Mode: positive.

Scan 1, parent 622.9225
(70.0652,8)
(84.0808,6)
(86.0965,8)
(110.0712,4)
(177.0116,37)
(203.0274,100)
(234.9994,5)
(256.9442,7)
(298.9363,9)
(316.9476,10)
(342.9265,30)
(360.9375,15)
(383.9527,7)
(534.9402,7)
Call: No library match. No formula scored well. By mass alone: 86.0965 C5H12N+, 84.0808 C5H10N+, 70.0652 C4H8N+. Elutes at 144 s.

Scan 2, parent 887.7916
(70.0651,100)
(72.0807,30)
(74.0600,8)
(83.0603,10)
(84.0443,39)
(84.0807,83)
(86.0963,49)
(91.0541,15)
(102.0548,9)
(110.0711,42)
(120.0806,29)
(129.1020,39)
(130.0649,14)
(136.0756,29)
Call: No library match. No formula scored well. By mass alone: 136.0756 C8H10NO+, 130.0649 C9H8N+, 129.1020 C6H13N2O+, 120.0806 C8H10N+, 110.0711 C5H8N3+, 102.0548 C4H8NO2+, 91.0541 C7H7+, 86.0963 C5H12N+, 84.0807 C5H10N+, 84.0443 C4H6NO+, 83.0603 C4H7N2+, 74.0600 C3H8NO+, 72.0807 C4H10N+, 70.0651 C4H8N+. Elutes at 150 s.

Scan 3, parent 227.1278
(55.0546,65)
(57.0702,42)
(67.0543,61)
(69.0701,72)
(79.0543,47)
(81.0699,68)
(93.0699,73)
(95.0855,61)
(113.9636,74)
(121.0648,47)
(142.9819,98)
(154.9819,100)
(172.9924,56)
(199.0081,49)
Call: Tentative composition C12H19O4+. Elutes at 64 s.
Peak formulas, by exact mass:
- 121.0648 = C8H9O+
- 95.0855 = C7H11+
- 93.0699 = C7H9+
- 81.0699 = C6H9+
- 79.0543 = C6H7+
- 69.0701 = C5H9+
- 67.0543 = C5H7+
- 57.0702 = C4H9+
- 55.0546 = C4H7+

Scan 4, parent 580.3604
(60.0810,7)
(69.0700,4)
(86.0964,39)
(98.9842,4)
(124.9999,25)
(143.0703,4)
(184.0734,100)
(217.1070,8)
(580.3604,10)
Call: Ion C28H55NO9P+, likely [M+H]+ of C28H54NO9P; structure open. Class: Glycerophospholipids. Elutes at 179 s.
Peak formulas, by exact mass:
- 580.3604 = C28H55NO9P+ (precursor)
- 217.1070 = C10H17O5+
- 184.0734 = C5H15NO4P+
- 143.0703 = C7H11O3+
- 124.9999 = C2H6O4P+
- 98.9842 = H4O4P+
- 86.0964 = C5H12N+
- 69.0700 = C5H9+
- 60.0810 = C3H10N+

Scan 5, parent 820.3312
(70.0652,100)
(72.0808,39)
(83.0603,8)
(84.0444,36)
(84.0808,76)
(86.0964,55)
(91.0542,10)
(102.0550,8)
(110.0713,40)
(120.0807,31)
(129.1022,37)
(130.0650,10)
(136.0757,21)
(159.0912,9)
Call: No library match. No formula scored well. By mass alone: 159.0912 C10H11N2+, 136.0757 C8H10NO+, 130.0650 C9H8N+, 129.1022 C6H13N2O+, 120.0807 C8H10N+, 110.0713 C5H8N3+, 102.0550 C4H8NO2+, 91.0542 C7H7+, 86.0964 C5H12N+, 84.0808 C5H10N+, 84.0444 C4H6NO+, 83.0603 C4H7N2+, 72.0808 C4H10N+, 70.0652 C4H8N+. Elutes at 149 s.

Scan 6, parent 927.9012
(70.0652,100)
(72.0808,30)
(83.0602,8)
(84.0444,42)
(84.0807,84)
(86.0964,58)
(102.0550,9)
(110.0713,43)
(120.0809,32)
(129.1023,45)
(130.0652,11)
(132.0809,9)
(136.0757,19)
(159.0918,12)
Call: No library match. No formula scored well. By mass alone: 159.0918 C10H11N2+, 136.0757 C8H10NO+, 132.0809 C9H10N+, 130.0652 C9H8N+, 129.1023 C6H13N2O+, 120.0809 C8H10N+, 110.0713 C5H8N3+, 102.0550 C4H8NO2+, 86.0964 C5H12N+, 84.0807 C5H10N+, 84.0444 C4H6NO+, 83.0602 C4H7N2+, 72.0808 C4H10N+, 70.0652 C4H8N+. Elutes at 356 s.

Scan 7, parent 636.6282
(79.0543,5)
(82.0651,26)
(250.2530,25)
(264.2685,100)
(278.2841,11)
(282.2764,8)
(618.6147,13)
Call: Tentatively the lipid Cer 41:1;O2 (C41H81NO3, [M+H]+). Elutes at 320 s.
Peak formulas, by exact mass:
- 278.2841 = C19H36N+
- 264.2685 = C18H34N+
- 250.2530 = C17H32N+
- 82.0651 = C5H8N+
- 79.0543 = C6H7+

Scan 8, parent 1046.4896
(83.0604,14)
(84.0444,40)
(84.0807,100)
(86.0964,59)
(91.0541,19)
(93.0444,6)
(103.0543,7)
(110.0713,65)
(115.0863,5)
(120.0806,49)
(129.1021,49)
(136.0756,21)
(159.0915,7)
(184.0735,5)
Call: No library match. No formula scored well. By mass alone: 159.0915 C10H11N2+, 136.0756 C8H10NO+, 129.1021 C6H13N2O+, 120.0806 C8H10N+, 115.0863 C5H11N2O+, 110.0713 C5H8N3+, 103.0543 C8H7+, 93.0444 C5H5N2+, 91.0541 C7H7+, 86.0964 C5H12N+, 84.0807 C5H10N+, 84.0444 C4H6NO+, 83.0604 C4H7N2+. Elutes at 353 s.

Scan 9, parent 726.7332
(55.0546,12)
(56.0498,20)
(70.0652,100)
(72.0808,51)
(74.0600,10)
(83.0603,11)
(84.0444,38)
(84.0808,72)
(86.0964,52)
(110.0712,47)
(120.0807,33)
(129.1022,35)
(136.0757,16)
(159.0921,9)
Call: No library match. Tentative formulas, best first: C46H96NO4+ (score 0.33, explains 74%). By mass alone: 159.0921 C10H11N2+, 136.0757 C8H10NO+, 129.1022 C6H13N2O+, 120.0807 C8H10N+, 110.0712 C5H8N3+, 86.0964 C5H12N+, 84.0808 C5H10N+, 84.0444 C4H6NO+, 83.0603 C4H7N2+, 74.0600 C3H8NO+, 72.0808 C4H10N+, 70.0652 C4H8N+, 56.0498 C3H6N+, 55.0546 C4H7+. Elutes at 147 s.

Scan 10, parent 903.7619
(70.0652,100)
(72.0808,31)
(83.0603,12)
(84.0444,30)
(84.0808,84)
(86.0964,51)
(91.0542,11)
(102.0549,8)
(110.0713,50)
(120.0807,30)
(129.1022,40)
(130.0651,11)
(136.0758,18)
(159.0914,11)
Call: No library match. No formula scored well. By mass alone: 159.0914 C10H11N2+, 136.0758 C8H10NO+, 130.0651 C9H8N+, 129.1022 C6H13N2O+, 120.0807 C8H10N+, 110.0713 C5H8N3+, 102.0549 C4H8NO2+, 91.0542 C7H7+, 86.0964 C5H12N+, 84.0808 C5H10N+, 84.0444 C4H6NO+, 83.0603 C4H7N2+, 72.0808 C4H10N+, 70.0652 C4H8N+. Elutes at 148 s.

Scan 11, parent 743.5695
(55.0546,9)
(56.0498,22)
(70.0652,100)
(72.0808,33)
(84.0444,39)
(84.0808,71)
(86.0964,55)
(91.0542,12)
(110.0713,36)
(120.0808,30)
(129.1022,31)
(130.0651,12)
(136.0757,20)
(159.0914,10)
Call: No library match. No formula scored well. By mass alone: 159.0914 C10H11N2+, 136.0757 C8H10NO+, 130.0651 C9H8N+, 129.1022 C6H13N2O+, 120.0808 C8H10N+, 110.0713 C5H8N3+, 91.0542 C7H7+, 86.0964 C5H12N+, 84.0808 C5H10N+, 84.0444 C4H6NO+, 72.0808 C4H10N+, 70.0652 C4H8N+, 56.0498 C3H6N+, 55.0546 C4H7+. Elutes at 152 s.

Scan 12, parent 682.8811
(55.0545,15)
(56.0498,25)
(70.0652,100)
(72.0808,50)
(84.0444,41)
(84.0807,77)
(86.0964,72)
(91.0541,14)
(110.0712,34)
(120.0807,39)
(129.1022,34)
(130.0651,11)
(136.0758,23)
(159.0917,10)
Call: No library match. No formula scored well. By mass alone: 159.0917 C10H11N2+, 136.0758 C8H10NO+, 130.0651 C9H8N+, 129.1022 C6H13N2O+, 120.0807 C8H10N+, 110.0712 C5H8N3+, 91.0541 C7H7+, 86.0964 C5H12N+, 84.0807 C5H10N+, 84.0444 C4H6NO+, 72.0808 C4H10N+, 70.0652 C4H8N+, 56.0498 C3H6N+, 55.0545 C4H7+. Elutes at 149 s.

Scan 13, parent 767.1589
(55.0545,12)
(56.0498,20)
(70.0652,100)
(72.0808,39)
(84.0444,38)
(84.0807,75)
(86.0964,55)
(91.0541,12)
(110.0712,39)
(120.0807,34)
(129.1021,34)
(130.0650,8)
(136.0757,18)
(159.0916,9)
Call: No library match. No formula scored well. By mass alone: 159.0916 C10H11N2+, 136.0757 C8H10NO+, 130.0650 C9H8N+, 129.1021 C6H13N2O+, 120.0807 C8H10N+, 110.0712 C5H8N3+, 91.0541 C7H7+, 86.0964 C5H12N+, 84.0807 C5H10N+, 84.0444 C4H6NO+, 72.0808 C4H10N+, 70.0652 C4H8N+, 56.0498 C3H6N+, 55.0545 C4H7+. Elutes at 148 s.

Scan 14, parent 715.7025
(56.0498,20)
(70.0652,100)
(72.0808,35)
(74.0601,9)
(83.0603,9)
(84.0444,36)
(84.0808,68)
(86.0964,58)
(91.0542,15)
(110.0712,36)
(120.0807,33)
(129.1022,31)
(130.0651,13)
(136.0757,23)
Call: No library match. No formula scored well. By mass alone: 136.0757 C8H10NO+, 130.0651 C9H8N+, 129.1022 C6H13N2O+, 120.0807 C8H10N+, 110.0712 C5H8N3+, 91.0542 C7H7+, 86.0964 C5H12N+, 84.0808 C5H10N+, 84.0444 C4H6NO+, 83.0603 C4H7N2+, 74.0601 C3H8NO+, 72.0808 C4H10N+, 70.0652 C4H8N+, 56.0498 C3H6N+. Elutes at 148 s.

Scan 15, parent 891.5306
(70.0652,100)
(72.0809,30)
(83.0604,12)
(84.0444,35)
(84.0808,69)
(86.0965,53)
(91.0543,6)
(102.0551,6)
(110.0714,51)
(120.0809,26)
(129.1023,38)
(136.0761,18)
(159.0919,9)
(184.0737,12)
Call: Tentative composition C42H71N10O11+. This spectrum alone may not be enough to confirm it. Elutes at 347 s.
Peak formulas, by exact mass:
- 159.0919 = C10H11N2+
- 136.0761 = C8H10NO+
- 129.1023 = C6H13N2O+
- 120.0809 = C8H10N+
- 110.0714 = C5H8N3+
- 102.0551 = C4H8NO2+
- 91.0543 = C7H7+
- 86.0965 = C5H12N+
- 84.0808 = C5H10N+
- 84.0444 = C4H6NO+
- 83.0604 = C4H7N2+
- 72.0809 = C4H10N+
- 70.0652 = C4H8N+

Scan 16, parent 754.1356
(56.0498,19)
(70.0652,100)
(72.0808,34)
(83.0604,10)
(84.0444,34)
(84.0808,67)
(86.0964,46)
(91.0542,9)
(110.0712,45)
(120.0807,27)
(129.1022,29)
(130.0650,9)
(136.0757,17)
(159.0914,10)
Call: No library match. No formula scored well. By mass alone: 159.0914 C10H11N2+, 136.0757 C8H10NO+, 130.0650 C9H8N+, 129.1022 C6H13N2O+, 120.0807 C8H10N+, 110.0712 C5H8N3+, 91.0542 C7H7+, 86.0964 C5H12N+, 84.0808 C5H10N+, 84.0444 C4H6NO+, 83.0604 C4H7N2+, 72.0808 C4H10N+, 70.0652 C4H8N+, 56.0498 C3H6N+. Elutes at 147 s.

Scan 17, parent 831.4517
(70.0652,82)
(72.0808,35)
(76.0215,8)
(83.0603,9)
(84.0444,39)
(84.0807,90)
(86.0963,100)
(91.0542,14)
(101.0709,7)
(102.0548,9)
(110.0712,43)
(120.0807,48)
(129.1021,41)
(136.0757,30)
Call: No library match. No formula scored well. By mass alone: 136.0757 C8H10NO+, 129.1021 C6H13N2O+, 120.0807 C8H10N+, 110.0712 C5H8N3+, 102.0548 C4H8NO2+, 101.0709 C4H9N2O+, 91.0542 C7H7+, 86.0963 C5H12N+, 84.0807 C5H10N+, 84.0444 C4H6NO+, 83.0603 C4H7N2+, 72.0808 C4H10N+, 70.0652 C4H8N+. Elutes at 152 s.

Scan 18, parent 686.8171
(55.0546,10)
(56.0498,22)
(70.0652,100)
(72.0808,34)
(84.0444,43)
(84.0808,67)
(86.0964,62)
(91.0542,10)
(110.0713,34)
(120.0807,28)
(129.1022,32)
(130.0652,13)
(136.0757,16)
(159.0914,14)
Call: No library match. No formula scored well. By mass alone: 159.0914 C10H11N2+, 136.0757 C8H10NO+, 130.0652 C9H8N+, 129.1022 C6H13N2O+, 120.0807 C8H10N+, 110.0713 C5H8N3+, 91.0542 C7H7+, 86.0964 C5H12N+, 84.0808 C5H10N+, 84.0444 C4H6NO+, 72.0808 C4H10N+, 70.0652 C4H8N+, 56.0498 C3H6N+, 55.0546 C4H7+. Elutes at 152 s.

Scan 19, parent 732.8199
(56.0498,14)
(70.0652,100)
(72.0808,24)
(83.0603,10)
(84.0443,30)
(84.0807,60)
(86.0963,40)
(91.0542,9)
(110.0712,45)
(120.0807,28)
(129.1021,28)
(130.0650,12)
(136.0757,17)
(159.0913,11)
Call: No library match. No formula scored well. By mass alone: 159.0913 C10H11N2+, 136.0757 C8H10NO+, 130.0650 C9H8N+, 129.1021 C6H13N2O+, 120.0807 C8H10N+, 110.0712 C5H8N3+, 91.0542 C7H7+, 86.0963 C5H12N+, 84.0807 C5H10N+, 84.0443 C4H6NO+, 83.0603 C4H7N2+, 72.0808 C4H10N+, 70.0652 C4H8N+, 56.0498 C3H6N+. Elutes at 147 s.

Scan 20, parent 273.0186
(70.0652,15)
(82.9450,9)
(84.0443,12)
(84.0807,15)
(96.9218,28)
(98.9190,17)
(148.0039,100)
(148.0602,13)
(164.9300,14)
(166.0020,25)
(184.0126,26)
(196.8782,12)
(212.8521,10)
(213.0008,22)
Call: Tentative composition C4H14N2NaO6S2+. Another ion of the same compound would help confirm this. Elutes at 20 s.

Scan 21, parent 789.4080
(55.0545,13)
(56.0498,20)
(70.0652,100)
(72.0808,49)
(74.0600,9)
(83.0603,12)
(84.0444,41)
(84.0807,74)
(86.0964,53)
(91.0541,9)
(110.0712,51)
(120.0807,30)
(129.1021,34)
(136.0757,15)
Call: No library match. No formula scored well. By mass alone: 136.0757 C8H10NO+, 129.1021 C6H13N2O+, 120.0807 C8H10N+, 110.0712 C5H8N3+, 91.0541 C7H7+, 86.0964 C5H12N+, 84.0807 C5H10N+, 84.0444 C4H6NO+, 83.0603 C4H7N2+, 74.0600 C3H8NO+, 72.0808 C4H10N+, 70.0652 C4H8N+, 56.0498 C3H6N+, 55.0545 C4H7+. Elutes at 146 s.

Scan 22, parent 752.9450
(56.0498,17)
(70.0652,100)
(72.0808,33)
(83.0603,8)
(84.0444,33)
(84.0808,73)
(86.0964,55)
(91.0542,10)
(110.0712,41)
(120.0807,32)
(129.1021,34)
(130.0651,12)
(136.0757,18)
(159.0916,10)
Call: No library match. No formula scored well. By mass alone: 159.0916 C10H11N2+, 136.0757 C8H10NO+, 130.0651 C9H8N+, 129.1021 C6H13N2O+, 120.0807 C8H10N+, 110.0712 C5H8N3+, 91.0542 C7H7+, 86.0964 C5H12N+, 84.0808 C5H10N+, 84.0444 C4H6NO+, 83.0603 C4H7N2+, 72.0808 C4H10N+, 70.0652 C4H8N+, 56.0498 C3H6N+. Elutes at 148 s.

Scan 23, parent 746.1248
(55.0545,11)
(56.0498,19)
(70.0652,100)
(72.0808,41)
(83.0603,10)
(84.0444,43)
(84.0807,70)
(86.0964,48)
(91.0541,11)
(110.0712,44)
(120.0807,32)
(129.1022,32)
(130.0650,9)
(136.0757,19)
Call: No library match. No formula scored well. By mass alone: 136.0757 C8H10NO+, 130.0650 C9H8N+, 129.1022 C6H13N2O+, 120.0807 C8H10N+, 110.0712 C5H8N3+, 91.0541 C7H7+, 86.0964 C5H12N+, 84.0807 C5H10N+, 84.0444 C4H6NO+, 83.0603 C4H7N2+, 72.0808 C4H10N+, 70.0652 C4H8N+, 56.0498 C3H6N+, 55.0545 C4H7+. Elutes at 147 s.

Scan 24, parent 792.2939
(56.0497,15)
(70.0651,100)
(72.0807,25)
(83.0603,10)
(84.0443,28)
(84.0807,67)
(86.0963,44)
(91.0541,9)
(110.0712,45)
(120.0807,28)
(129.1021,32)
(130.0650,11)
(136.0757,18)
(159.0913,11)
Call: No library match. No formula scored well. By mass alone: 159.0913 C10H11N2+, 136.0757 C8H10NO+, 130.0650 C9H8N+, 129.1021 C6H13N2O+, 120.0807 C8H10N+, 110.0712 C5H8N3+, 91.0541 C7H7+, 86.0963 C5H12N+, 84.0807 C5H10N+, 84.0443 C4H6NO+, 83.0603 C4H7N2+, 72.0807 C4H10N+, 70.0651 C4H8N+, 56.0497 C3H6N+. Elutes at 148 s.

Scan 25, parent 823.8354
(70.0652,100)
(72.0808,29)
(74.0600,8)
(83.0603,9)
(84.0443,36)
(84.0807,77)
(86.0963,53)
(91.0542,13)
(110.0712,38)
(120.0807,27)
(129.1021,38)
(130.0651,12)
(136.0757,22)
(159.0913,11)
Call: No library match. No formula scored well. By mass alone: 159.0913 C10H11N2+, 136.0757 C8H10NO+, 130.0651 C9H8N+, 129.1021 C6H13N2O+, 120.0807 C8H10N+, 110.0712 C5H8N3+, 91.0542 C7H7+, 86.0963 C5H12N+, 84.0807 C5H10N+, 84.0443 C4H6NO+, 83.0603 C4H7N2+, 74.0600 C3H8NO+, 72.0808 C4H10N+, 70.0652 C4H8N+. Elutes at 151 s.

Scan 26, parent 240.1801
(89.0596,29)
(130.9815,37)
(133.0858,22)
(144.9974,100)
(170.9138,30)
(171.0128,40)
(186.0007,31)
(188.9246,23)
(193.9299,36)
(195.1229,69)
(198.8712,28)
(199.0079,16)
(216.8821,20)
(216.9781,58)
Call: Ion formula C10H26NO5+; adduct and structure open. This scan alone may not settle the call. Some main peaks are unassigned, so the spectrum may be mixed. Elutes at 36 s.

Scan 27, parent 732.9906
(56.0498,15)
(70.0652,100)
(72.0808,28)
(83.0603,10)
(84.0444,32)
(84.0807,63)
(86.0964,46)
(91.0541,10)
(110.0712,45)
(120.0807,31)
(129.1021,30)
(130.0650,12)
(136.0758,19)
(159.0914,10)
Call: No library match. No formula scored well. By mass alone: 159.0914 C10H11N2+, 136.0758 C8H10NO+, 130.0650 C9H8N+, 129.1021 C6H13N2O+, 120.0807 C8H10N+, 110.0712 C5H8N3+, 91.0541 C7H7+, 86.0964 C5H12N+, 84.0807 C5H10N+, 84.0444 C4H6NO+, 83.0603 C4H7N2+, 72.0808 C4H10N+, 70.0652 C4H8N+, 56.0498 C3H6N+. Elutes at 148 s.

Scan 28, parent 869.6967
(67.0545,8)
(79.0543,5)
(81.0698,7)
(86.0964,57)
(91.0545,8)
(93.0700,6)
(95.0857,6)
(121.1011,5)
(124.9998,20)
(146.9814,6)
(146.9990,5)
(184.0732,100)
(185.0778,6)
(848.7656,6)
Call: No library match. No formula scored well. By mass alone: 121.1011 C9H13+, 95.0857 C7H11+, 93.0700 C7H9+, 91.0545 C7H7+, 86.0964 C5H12N+, 81.0698 C6H9+, 67.0545 C5H7+. Elutes at 335 s.

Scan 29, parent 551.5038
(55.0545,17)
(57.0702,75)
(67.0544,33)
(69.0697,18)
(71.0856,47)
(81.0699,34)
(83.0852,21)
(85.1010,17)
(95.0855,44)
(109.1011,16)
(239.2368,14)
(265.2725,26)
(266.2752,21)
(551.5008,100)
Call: Tentative composition C35H67O4+. Elutes at 260 s.
Peak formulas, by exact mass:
- 551.5008 = C35H67O4+ (precursor)
- 239.2368 = C16H31O+
- 109.1011 = C8H13+
- 95.0855 = C7H11+
- 85.1010 = C6H13+
- 83.0852 = C6H11+
- 81.0699 = C6H9+
- 71.0856 = C5H11+
- 69.0697 = C5H9+
- 67.0544 = C5H7+
- 57.0702 = C4H9+
- 55.0545 = C4H7+

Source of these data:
Organism: Mus musculus
Mass spectrometer: Q Exactive
Preparation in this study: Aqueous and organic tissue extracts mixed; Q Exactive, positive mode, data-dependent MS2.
Extract: aqueous and organic extracts mixed
Method: Q Exactive, positive mode, ddMS2
Material: oesophagus tissue
Study: Mice GIMap Oesophagus Positive
